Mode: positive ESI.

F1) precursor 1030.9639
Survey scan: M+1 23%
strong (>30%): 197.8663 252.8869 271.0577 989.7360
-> Tentative composition C66H126NO6+. What was isolated is the M+2 isotope of that ion. Retention 21.5 min. CE 30.

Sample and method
Mass spectrometer: Thermo Orbitrap ID-X Tribrid
Method: positive mode lipidomics, C18
Run type: pooled QC
This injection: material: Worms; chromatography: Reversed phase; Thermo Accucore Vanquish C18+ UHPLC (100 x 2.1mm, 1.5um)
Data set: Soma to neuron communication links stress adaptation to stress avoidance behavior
